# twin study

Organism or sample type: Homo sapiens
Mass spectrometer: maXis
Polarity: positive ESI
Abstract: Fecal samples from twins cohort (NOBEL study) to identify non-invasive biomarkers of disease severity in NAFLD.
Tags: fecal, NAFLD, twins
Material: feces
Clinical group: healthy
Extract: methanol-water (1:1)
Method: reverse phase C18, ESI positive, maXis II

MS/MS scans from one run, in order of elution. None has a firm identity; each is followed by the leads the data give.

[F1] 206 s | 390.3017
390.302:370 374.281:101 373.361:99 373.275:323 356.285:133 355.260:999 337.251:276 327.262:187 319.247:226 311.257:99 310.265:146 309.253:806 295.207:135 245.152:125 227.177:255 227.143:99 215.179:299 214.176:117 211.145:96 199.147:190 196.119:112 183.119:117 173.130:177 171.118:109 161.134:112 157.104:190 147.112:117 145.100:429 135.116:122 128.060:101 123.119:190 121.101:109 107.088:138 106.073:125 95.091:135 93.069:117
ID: The ion is C24H40NO3+. This scan alone may not settle the call. (p = 0.96).
Peak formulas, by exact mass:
- 93.069 = C7H9+
- 121.101 = C9H13+
- 135.116 = C10H15+
- 145.100 = C11H13+
- 199.147 = C15H19+
- 215.179 = C16H23+
- 245.152 = C16H21O2+
- 295.207 = C21H27O+
- 310.265 = C23H34+•
- 337.251 = C24H33O+
- 355.260 = C24H35O2+
- 373.275 = C24H37O3+
- 374.281 = C24H38O3+•
- 390.302 = C24H40NO3+ (precursor)

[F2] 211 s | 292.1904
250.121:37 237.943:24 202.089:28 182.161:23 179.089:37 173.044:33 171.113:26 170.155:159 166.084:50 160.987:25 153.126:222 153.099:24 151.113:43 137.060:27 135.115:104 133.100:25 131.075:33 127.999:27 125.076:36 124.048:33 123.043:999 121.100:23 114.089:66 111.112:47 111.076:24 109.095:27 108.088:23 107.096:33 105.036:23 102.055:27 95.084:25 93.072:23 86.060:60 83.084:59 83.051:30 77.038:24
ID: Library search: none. Candidate ion formulas, none certain: C17H26NO3+, score 0.54. The first would be C17H25NO3 as [M+H]+. Assuming C17H26NO3+: peaks explained: 135.115 C10H15+, 123.043 C7H7O2+, 86.060 C4H8NO+, 83.084 C6H11+.

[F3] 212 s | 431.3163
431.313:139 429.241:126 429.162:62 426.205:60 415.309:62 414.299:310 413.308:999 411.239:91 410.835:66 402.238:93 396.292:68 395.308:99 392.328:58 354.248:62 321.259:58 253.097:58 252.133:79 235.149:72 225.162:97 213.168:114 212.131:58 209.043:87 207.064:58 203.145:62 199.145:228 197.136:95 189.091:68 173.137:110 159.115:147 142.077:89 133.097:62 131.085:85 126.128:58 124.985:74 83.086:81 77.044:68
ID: Best ion formula, uncertain: C27H43O4+. This scan alone may not settle the call.

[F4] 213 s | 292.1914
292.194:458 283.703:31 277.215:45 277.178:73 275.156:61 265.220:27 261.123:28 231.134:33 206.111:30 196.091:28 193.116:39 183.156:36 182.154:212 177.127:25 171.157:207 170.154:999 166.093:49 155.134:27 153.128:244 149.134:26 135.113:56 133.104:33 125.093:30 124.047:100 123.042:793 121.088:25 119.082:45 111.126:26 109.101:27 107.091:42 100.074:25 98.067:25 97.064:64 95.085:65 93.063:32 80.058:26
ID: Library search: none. No confident formula. Fragments with one fitting formula: 170.154 C10H20NO+, 95.085 C7H11+.

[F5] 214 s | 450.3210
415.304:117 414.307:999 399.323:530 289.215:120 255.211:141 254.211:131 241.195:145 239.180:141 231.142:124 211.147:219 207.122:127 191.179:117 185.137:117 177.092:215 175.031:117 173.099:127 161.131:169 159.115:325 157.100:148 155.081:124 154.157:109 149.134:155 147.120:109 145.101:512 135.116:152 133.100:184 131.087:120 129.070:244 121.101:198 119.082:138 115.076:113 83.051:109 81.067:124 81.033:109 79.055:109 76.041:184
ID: Best ion formula, uncertain: C26H44NO5+.

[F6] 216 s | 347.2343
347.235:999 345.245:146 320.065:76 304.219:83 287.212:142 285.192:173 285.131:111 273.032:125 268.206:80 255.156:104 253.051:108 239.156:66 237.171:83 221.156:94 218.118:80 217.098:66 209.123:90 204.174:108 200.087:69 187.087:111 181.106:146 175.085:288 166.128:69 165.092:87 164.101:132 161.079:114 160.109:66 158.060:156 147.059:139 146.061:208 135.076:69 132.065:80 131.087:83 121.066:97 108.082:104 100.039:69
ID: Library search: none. No confident formula. Neutral losses: C2H4O2 to 287.212. Fragments with one fitting formula: 165.092 C10H13O2+, 132.065 C5H10NO3+, 100.039 C4H6NO2+.

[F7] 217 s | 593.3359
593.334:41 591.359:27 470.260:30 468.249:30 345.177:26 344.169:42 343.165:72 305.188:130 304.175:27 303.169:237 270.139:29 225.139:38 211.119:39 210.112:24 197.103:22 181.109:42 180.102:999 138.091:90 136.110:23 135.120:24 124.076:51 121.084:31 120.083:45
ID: Tentatively Urobilinogen, CCC1=C(C)C(Cc2[nH]c(Cc3[nH]c(CC4NC(=O)C(C)=C4CC)c(C)c3CCC(=O)O)c(CCC(=O)O)c2C)NC1=O (C33H44N4O6, [M+H]+). (p = 0.67).
Ranked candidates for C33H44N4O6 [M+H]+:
- Urobilinogen, CCC1=C(C)C(Cc2[nH]c(Cc3[nH]c(CC4NC(=O)C(C)=C4CC)c(C)c3CCC(=O)O)c(CCC(=O)O)c2C)NC1=O 67%
- CCC1=C(C)C(Cc2[nH]c(Cc3[nH]c(CC4NC(=O)C(CC)=C4C)c(C)c3CCC(=O)O)c(CCC(=O)O)c2C)NC1=O 6%
- something else 27%
Peak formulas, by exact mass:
- 124.076 = C7H10NO+
- 138.091 = C8H12NO+
- 180.102 = C10H14NO2+
- 303.169 = C17H23N2O3+
- 305.188 = C22H25O+
- 343.165 = C19H23N2O4+
- 593.334 = C33H45N4O6+ (precursor)

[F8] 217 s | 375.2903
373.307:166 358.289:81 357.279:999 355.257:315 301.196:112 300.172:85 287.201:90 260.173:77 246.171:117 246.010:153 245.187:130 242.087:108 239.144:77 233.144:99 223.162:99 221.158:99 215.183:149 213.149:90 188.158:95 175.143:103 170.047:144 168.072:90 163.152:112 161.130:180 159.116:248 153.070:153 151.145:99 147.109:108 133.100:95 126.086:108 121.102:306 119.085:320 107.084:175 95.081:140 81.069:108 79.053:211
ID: The ion is C24H39O3+.

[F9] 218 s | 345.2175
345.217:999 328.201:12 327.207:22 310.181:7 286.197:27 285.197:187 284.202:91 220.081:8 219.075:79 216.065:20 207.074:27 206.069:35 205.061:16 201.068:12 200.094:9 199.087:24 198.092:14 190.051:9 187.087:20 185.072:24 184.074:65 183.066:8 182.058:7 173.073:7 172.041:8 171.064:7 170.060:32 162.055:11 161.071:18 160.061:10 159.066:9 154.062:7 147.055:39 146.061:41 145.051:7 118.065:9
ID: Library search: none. No confident formula. Neutral losses: H2O to 327.207, C2H4O2 to 285.197.

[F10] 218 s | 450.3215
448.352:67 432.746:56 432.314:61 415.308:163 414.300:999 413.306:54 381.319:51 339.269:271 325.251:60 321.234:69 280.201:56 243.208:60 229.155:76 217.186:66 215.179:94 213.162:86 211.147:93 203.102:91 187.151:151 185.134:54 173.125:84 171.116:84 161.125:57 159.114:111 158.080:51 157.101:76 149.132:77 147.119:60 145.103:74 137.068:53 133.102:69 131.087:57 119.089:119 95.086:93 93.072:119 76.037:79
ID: [M+H]+ of C26H43NO5; a weak lead is glycodeoxycholic acid, CC(CCC(=O)NCC(=O)O)C1CCC2C3CCC4CC(O)CCC4(C)C3CC(O)C12C or something close to it. (p = 0.56).
Ranked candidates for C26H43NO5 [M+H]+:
- glycodeoxycholic acid, CC(CCC(=O)NCC(=O)O)C1CCC2C3CCC4CC(O)CCC4(C)C3CC(O)C12C 26%
- something else 74%
Peak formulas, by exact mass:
- 95.086 = C7H11+
- 149.132 = C11H17+
- 157.101 = C12H13+
- 158.080 = C7H12NO3+
- 171.116 = C13H15+
- 211.147 = C16H19+
- 213.162 = C16H21+
- 215.179 = C16H23+
- 325.251 = C23H33O+
- 339.269 = C24H35O+
- 414.300 = C26H40NO3+
- 415.308 = C26H41NO3+•

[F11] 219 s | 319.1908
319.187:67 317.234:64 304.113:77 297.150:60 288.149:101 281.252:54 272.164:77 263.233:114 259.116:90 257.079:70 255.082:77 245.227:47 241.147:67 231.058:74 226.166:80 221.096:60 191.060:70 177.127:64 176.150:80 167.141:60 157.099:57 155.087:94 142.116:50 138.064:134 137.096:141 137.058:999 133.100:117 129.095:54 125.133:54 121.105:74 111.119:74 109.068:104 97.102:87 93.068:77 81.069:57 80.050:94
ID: Best ion formula, uncertain: C19H27O4+. (p = 0.80).
Peak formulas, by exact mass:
- 81.069 = C6H9+
- 97.102 = C7H13+
- 125.133 = C9H17+
- 137.058 = C8H9O2+
- 137.096 = C9H13O+
- 177.127 = C12H17O+
- 221.096 = C16H13O+
- 319.187 = C19H27O4+ (precursor)

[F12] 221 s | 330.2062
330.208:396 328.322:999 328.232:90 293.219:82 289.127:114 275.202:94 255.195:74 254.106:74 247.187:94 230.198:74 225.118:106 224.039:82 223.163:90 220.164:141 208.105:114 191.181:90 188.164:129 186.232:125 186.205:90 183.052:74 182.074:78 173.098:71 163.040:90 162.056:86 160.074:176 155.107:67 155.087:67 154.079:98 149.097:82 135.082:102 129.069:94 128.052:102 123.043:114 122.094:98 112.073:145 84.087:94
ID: Best ion formula, uncertain: C20H28NO3+. Some main peaks are unassigned, so the spectrum may be mixed.

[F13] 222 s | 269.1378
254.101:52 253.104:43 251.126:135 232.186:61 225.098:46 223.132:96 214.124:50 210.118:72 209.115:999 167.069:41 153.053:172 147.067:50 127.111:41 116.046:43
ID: Tentatively CCCCCc1oc(CCC(=O)O)c(C(=O)O)c1C (C14H20O5, [M+H]+). (p = 0.60).
Ranked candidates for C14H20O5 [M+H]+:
- CCCCCc1oc(CCC(=O)O)c(C(=O)O)c1C 60%
- something else 40%
Peak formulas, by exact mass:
- 127.111 = C8H15O+
- 167.069 = C9H11O3+
- 209.115 = C12H17O3+
- 223.132 = C13H19O3+
- 251.126 = C14H19O4+

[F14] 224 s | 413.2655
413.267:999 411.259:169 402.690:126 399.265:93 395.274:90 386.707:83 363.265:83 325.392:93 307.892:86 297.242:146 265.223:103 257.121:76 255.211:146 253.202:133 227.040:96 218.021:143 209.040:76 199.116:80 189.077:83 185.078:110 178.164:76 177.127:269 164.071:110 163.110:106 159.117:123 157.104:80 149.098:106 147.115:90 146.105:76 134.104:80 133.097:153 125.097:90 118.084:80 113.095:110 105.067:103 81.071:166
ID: Best ion formula, uncertain: C24H38NaO4+.

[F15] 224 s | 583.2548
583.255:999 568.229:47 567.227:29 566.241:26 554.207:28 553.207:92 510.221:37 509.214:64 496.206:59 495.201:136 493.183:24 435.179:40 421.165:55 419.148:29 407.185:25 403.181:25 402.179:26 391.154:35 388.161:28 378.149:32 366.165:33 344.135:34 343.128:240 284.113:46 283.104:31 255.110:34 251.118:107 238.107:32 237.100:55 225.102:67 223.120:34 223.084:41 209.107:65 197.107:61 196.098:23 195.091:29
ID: Best ion formula, uncertain: C33H35N4O6+. (p = 0.84).
Ranked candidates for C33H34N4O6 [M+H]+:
- C=Cc1c(C=C2NC(=O)C(CCC(=O)O)=C2C)[nH]c(C=c2[nH]c(=CC3=NC(=O)C(CCC(=O)O)=C3C)c(C)c2C=C)c1C 13%
- C=CC1=C(C)C(C=c2[nH]c(=Cc3[nH]c(C=C4NC(=O)C(C)=C4CCC(=O)O)c(CCC(=O)O)c3C)c(C)c2C=C)=NC1=O 4%
- C=Cc1c(C=c2[nH]c(=CC3=NC(=O)C(CCC(=O)O)=C3C)c(C=C)c2C)[nH]c(C=C2NC(=O)C(C)=C2CCC(=O)O)c1C 3%
- something else 80%
Peak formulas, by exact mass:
- 195.091 = C13H11N2+
- 197.107 = C13H13N2+
- 209.107 = C14H13N2+
- 223.084 = C11H13NO4+•
- 223.120 = C12H17NO3+•
- 225.102 = C14H13N2O+
- 237.100 = C15H13N2O+
- 238.107 = C12H16NO4+
- 251.118 = C16H15N2O+
- 284.113 = C13H18NO6+
- 343.128 = C18H19N2O5+
- 366.165 = C17H24N3O6+
- 378.149 = C26H20NO2+
- 388.161 = C20H24N2O6+•
- 402.179 = C24H24N3O3+
- 403.181 = C28H23N2O+
- 493.183 = C29H25N4O4+
- 495.201 = C29H27N4O4+
- 509.214 = C30H29N4O4+
- 553.207 = C31H29N4O6+
- 568.229 = C32H32N4O6+•
- 583.255 = C33H35N4O6+ (precursor)

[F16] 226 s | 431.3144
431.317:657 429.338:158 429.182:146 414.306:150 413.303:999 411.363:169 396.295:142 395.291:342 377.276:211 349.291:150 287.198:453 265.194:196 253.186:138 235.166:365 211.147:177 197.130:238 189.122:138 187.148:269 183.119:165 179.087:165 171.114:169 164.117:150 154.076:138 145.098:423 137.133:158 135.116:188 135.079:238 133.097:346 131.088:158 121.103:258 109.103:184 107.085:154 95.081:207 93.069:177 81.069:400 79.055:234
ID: The ion is C27H43O4+.
